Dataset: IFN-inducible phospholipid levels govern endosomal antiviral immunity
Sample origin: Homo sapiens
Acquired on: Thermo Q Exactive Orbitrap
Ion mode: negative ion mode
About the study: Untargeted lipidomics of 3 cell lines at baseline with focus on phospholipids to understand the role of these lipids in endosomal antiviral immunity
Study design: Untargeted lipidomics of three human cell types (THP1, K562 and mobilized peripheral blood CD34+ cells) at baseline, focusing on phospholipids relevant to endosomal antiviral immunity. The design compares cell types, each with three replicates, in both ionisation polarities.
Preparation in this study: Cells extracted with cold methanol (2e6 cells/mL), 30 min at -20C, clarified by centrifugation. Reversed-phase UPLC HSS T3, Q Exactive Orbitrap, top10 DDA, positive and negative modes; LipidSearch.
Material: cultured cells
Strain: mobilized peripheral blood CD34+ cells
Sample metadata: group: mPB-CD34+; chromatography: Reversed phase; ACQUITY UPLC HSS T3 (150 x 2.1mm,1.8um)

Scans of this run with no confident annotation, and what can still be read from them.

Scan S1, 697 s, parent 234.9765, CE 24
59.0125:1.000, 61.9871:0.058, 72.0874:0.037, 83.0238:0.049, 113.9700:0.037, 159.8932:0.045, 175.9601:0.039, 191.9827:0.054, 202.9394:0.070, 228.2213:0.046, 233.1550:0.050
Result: Ranked ion formulas (unconfirmed): C6H4ClN2O6- (54% of fragment height). Under C6H4ClN2O6-: peaks explained: 83.0238 C3H3N2O-, 59.0125 C2H3O2-.

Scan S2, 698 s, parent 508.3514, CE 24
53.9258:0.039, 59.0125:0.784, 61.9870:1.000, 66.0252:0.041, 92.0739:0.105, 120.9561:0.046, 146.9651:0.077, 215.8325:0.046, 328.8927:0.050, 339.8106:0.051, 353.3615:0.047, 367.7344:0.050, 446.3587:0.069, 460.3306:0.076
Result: Ranked ion formulas (unconfirmed): C25H50NO9- (51% of fragment height).

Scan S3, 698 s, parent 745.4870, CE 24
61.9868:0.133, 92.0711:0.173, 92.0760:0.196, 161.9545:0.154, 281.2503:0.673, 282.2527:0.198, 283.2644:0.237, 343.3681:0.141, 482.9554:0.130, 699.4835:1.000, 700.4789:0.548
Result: Precursor loses CH2O2 to 699.4835.

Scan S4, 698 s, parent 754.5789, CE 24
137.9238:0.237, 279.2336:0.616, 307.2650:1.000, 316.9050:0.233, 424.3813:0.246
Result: Ranked ion formulas (unconfirmed): C43H81NO7P- (70% of fragment height).

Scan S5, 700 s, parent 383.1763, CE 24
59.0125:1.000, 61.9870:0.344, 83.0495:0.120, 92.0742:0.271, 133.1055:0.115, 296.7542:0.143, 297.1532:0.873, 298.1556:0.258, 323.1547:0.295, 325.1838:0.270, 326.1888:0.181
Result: Precursor loses C2H4O2 to 323.1547. Ranked ion formulas (unconfirmed): C17H27N4O4S- (78% of fragment height).

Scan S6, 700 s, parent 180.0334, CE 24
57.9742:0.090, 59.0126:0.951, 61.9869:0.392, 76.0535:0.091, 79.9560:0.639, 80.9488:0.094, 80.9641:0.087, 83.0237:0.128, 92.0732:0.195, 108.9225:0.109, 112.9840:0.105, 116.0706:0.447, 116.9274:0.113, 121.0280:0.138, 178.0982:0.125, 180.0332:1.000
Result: Unknown.

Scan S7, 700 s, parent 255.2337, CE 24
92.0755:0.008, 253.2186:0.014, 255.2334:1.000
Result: C16H31O2-; most likely C16H32O2 as [M-H]-. No structure assigned.

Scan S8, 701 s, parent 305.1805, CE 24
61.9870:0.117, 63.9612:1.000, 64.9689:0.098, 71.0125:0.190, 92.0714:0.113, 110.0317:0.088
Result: Ranked ion formulas (unconfirmed): C15H29O4S- (64% of fragment height).

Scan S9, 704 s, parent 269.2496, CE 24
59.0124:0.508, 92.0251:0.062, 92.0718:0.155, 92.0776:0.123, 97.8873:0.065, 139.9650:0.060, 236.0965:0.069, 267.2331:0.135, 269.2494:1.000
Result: C17H33O2-; most likely C17H34O2 as [M-H]-. No structure assigned. The spectrum may be mixed.

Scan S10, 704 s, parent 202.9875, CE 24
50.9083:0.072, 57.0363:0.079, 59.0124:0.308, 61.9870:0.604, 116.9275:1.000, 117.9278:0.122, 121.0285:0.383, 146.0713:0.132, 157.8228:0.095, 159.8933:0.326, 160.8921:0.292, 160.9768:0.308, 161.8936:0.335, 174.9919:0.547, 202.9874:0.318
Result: Precursor loses CO to 174.9919, C2H2O to 160.9768.

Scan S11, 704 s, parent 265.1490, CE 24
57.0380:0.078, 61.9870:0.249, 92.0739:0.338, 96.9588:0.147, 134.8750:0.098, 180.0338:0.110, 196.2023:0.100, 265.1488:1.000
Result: Tentative composition C12H25O4S-.

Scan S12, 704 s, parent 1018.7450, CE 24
71.0124:0.414, 89.0231:0.948 C3H5O3-, 92.0758:1.000, 101.0233:0.510 C4H5O3-, 119.0337:0.542, 161.0456:0.448 C6H9O5-, 423.8337:0.521, 972.7341:0.995 C54H102NO13-, 973.7456:0.721
Result: Tentative composition C55H104NO15-.

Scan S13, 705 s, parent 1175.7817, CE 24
92.0747:0.102, 146.9659:0.102, 205.1597:0.369 C14H21O-, 272.7501:0.110, 432.9063:0.098, 483.4803:0.108 C31H63O3-, 521.2759:0.372, 697.4332:0.123, 739.4423:0.417, 740.4525:0.164, 904.7031:0.106, 915.6131:0.105 C60H83O7-, 957.6093:0.824 C58H85O11-, 958.6108:0.349, 970.6182:0.180, 1175.7799:1.000 precursor
Result: Tentatively Antioxidant 1010, CC(C)(C)c1cc(CCC(=O)OCC(COC(=O)CCc2cc(C(C)(C)C)c(O)c(C(C)(C)C)c2)(COC(=O)CCc2cc(C(C)(C)C)c(O)c(C(C)(C)C)c2)COC(=O)CCc2cc(C(C)(C)C)c(O)c(C(C)(C)C)c2)cc(C(C)(C)C)c1O or a related isomer (C73H108O12, [M-H]-).
Candidates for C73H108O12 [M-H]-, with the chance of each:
Antioxidant 1010, CC(C)(C)c1cc(CCC(=O)OCC(COC(=O)CCc2cc(C(C)(C)C)c(O)c(C(C)(C)C)c2)(COC(=O)CCc2cc(C(C)(C)C)c(O)c(C(C)(C)C)c2)COC(=O)CCc2cc(C(C)(C)C)c(O)c(C(C)(C)C)c2)cc(C(C)(C)C)c1O: 0.44
CC(C)Cc1cc(CCC(=O)OCC(COC(=O)CCc2cc(CC(C)C)c(O)c(CC(C)C)c2)(COC(=O)CCc2cc(C(C)(C)C)c(O)c(C(C)(C)C)c2)COC(=O)CCc2cc(C(C)(C)C)c(O)c(C(C)(C)C)c2)cc(CC(C)C)c1O: 0.06
none of these: 0.50

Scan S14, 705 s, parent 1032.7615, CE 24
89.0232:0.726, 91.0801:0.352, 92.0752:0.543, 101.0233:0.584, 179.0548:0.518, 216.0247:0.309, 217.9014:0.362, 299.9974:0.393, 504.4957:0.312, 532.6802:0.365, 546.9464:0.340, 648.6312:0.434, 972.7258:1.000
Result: Tentative composition C56H106NO15-. Some main peaks are unassigned, so the spectrum may be mixed.

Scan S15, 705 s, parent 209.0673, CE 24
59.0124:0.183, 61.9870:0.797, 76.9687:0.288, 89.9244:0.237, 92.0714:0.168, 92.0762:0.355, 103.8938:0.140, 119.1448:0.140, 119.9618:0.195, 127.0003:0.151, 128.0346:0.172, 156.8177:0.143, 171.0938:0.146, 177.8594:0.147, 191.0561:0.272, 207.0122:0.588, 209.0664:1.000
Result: Precursor loses H2O to 191.0561.

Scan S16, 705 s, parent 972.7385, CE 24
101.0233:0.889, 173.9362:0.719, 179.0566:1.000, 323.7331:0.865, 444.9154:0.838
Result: Likely the lipid Hex2Cer 42:1;O2 (C54H103NO13, [M-H]-).

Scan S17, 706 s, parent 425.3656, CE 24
61.9869:0.123, 69.0333:0.066 C4H5O-, 81.0332:0.060, 83.0490:1.000 C5H7O-, 92.0722:0.095, 92.0774:0.073, 111.0805:0.047 C7H11O-, 113.0235:0.140 C5H5O3-, 127.0391:0.089 C6H7O3-, 309.9620:0.057, 325.1869:0.062, 339.2010:0.379, 340.2045:0.082, 425.3647:0.120 precursor
Result: Tentative composition C26H49O4-. A better scan would help confirm this.

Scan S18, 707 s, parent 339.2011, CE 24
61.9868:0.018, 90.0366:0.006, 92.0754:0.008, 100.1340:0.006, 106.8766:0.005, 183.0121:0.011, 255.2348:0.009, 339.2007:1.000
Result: Tentative composition C19H31O3S-.

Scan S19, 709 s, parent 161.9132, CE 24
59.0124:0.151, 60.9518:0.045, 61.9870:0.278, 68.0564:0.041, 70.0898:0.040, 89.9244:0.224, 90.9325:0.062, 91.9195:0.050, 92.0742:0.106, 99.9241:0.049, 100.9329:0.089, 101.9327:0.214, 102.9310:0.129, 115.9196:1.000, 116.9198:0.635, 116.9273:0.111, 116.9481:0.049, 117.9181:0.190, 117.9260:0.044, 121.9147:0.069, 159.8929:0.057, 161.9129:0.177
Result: Likely inorganic or metal-containing ion. The spectrum may be mixed.
